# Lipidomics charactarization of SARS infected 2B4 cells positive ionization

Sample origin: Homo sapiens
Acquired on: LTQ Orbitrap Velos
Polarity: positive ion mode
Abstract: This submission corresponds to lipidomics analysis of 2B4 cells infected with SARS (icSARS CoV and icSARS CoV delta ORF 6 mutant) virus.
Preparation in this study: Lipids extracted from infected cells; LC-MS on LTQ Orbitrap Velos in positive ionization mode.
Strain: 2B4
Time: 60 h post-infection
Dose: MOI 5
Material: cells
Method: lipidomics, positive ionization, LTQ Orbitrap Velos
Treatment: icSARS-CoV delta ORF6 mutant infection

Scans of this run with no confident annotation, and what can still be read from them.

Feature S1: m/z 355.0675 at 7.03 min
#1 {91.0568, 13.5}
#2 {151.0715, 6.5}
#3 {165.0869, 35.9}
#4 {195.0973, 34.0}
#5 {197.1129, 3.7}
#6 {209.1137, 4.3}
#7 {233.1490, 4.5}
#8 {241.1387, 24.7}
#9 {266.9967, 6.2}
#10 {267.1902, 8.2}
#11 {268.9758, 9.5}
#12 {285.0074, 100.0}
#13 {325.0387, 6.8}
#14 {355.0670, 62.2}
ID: Likely siloxane background ion.

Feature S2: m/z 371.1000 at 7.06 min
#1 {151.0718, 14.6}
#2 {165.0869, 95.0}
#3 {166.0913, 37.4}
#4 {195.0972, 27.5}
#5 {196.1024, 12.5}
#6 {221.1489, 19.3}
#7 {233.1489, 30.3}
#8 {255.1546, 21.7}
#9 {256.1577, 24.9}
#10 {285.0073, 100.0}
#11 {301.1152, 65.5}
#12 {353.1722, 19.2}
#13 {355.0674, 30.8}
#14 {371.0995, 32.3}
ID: No formula scored well. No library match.

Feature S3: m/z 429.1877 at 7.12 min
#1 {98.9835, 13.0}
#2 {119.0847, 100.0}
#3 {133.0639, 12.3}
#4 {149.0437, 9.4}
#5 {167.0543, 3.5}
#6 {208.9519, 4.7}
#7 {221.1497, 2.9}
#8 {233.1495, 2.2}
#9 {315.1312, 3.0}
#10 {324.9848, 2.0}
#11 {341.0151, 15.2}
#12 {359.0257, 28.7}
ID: Likely metal adduct ion.

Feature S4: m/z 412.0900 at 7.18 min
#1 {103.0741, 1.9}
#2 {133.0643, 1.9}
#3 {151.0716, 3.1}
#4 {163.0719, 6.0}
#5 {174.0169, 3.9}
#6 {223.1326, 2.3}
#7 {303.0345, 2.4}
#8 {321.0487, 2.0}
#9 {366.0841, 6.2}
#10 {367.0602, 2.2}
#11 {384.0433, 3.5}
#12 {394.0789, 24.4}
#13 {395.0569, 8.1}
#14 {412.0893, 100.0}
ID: Neutral losses: H2O to 394.0789, CH2O2 to 366.0841. No formula scored well. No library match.

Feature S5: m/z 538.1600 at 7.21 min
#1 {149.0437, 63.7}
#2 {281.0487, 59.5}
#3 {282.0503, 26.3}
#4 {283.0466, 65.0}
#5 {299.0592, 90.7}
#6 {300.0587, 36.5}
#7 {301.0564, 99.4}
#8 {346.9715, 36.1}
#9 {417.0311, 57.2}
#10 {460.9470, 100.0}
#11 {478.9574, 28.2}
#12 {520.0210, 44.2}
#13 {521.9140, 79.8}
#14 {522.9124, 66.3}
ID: No formula scored well. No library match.

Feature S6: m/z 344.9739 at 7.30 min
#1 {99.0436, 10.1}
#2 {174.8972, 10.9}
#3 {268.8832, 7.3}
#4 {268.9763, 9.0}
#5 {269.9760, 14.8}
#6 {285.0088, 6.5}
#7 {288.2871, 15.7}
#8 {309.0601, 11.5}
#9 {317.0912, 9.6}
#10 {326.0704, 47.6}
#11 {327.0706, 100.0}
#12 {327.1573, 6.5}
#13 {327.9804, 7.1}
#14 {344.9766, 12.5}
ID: Low-mass fragments fit 99.0436 C5H7O2+. No formula scored well. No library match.

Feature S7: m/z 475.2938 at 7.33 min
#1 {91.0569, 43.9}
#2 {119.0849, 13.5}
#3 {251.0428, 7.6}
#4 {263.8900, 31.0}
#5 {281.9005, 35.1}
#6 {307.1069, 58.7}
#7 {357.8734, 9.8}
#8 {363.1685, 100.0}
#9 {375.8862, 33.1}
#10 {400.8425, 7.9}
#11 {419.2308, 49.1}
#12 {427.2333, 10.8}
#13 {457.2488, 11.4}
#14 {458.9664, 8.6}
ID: Neutral losses: C4H8 to 419.2308. Peaks explained: 419.2308 C24H36O4P+, 363.1685 C20H28O4P+, 307.1069 C16H20O4P+. Ion formula probably C28H44O4P+. Class: Organic phosphoric acids and derivatives.
Ranked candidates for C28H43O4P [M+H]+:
CC(C)(C)CC(C)(C)c1ccc(OP(=O)(O)Oc2ccc(C(C)(C)CC(C)(C)C)cc2)cc1: 21%
bis(2,4-ditert-butylphenyl) hydrogen phosphate, CC(C)(C)c1ccc(OP(=O)(O)Oc2ccc(C(C)(C)C)cc2C(C)(C)C)c(C(C)(C)C)c1: 9%
bis(4-octylphenyl) hydrogen phosphate, CCCCCCCCc1ccc(OP(=O)(O)Oc2ccc(CCCCCCCC)cc2)cc1: 5%
CC(C)(C)CC(C)(C)c1ccccc1OP(=O)(O)Oc1ccccc1C(C)(C)CC(C)(C)C: 3%
none of these: 62%

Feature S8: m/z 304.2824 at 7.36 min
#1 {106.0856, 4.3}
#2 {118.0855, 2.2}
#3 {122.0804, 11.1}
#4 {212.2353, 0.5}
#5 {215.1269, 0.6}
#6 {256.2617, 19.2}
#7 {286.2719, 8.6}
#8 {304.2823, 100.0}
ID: Neutral losses: H2O to 286.2719. Main product ions: 256.2617 C16H34NO+, 122.0804 C4H12NO3+. Tentatively N,N-bis(2-hydroxyethyl)tridecan-1-amine oxide, CCCCCCCCCCCCC[N+]([O-])(CCO)CCO or a related isomer (C17H37NO3, [M+H]+). Class: Organonitrogen compounds.
Ranked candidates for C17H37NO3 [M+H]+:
N,N-bis(2-hydroxyethyl)tridecan-1-amine oxide, CCCCCCCCCCCCC[N+]([O-])(CCO)CCO: 39%
none of these: 61%

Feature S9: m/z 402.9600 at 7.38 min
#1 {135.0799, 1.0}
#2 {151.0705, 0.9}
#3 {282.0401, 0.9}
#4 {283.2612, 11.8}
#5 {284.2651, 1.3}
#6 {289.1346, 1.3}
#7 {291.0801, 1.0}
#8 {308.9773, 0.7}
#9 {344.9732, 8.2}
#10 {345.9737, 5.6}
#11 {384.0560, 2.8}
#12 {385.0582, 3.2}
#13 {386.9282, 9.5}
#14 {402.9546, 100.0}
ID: Likely inorganic or metal-containing ion. This scan alone may not settle the call.

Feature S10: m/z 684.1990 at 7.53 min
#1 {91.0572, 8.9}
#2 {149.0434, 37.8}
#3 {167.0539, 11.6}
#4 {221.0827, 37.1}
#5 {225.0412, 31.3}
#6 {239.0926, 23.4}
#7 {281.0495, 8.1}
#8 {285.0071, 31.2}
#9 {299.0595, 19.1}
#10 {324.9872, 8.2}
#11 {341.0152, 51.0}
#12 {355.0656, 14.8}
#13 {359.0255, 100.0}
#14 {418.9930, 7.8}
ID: Likely siloxane background ion.

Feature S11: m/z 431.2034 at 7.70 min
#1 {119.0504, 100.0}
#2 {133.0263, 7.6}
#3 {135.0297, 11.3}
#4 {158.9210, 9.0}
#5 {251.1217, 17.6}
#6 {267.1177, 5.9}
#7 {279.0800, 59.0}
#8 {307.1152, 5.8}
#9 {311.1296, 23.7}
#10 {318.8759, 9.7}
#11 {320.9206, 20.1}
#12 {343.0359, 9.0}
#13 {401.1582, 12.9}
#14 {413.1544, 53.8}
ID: Ion formula C24H31O7+; adduct and structure open. This scan alone may not settle the call. Much of the strong signal is not assigned to this ion.

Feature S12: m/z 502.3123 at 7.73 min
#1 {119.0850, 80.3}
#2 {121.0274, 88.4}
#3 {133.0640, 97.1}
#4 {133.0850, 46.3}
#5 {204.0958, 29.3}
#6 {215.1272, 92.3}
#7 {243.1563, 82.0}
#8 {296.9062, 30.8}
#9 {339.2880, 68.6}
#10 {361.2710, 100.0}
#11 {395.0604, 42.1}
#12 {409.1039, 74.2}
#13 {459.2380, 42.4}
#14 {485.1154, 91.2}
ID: Tentative formulas, best first: C29H44NO6+ (score 0.57, explains 53%). If C29H44NO6+: peaks explained: 361.2710 C23H37O3+, 243.1563 C13H23O4+, 215.1272 C11H19O4+, 133.0640 C9H9O+, 121.0274 C7H5O2+, 119.0850 C9H11+. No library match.

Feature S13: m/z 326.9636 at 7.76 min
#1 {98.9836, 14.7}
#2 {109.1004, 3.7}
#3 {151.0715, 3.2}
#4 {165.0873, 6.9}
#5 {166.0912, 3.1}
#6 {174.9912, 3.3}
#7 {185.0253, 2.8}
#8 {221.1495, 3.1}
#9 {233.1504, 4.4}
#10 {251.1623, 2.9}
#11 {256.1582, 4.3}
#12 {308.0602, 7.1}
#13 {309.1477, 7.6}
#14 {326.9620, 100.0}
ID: Low-mass fragments fit 109.1004 C8H13+. No formula scored well. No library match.

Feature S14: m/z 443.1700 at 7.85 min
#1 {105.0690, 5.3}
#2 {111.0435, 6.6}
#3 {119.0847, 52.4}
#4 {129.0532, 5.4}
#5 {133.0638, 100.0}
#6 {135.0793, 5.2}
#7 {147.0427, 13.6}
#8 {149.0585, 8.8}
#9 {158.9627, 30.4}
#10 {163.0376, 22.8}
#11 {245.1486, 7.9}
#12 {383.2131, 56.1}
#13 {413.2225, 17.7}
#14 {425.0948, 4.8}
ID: Low-mass fragments fit 119.0847 C9H11+, 111.0435 C6H7O2+, 105.0690 C8H9+. No formula scored well. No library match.

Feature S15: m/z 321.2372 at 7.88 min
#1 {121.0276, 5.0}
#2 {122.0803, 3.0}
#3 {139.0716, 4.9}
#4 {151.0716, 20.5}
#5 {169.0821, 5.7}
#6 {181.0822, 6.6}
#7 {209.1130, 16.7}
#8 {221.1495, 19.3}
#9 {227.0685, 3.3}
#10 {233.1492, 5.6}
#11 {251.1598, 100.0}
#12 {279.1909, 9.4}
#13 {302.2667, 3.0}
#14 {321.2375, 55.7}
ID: Tentative formulas, best first: C18H34NaO3+ (score 0.11, explains 80%). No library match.
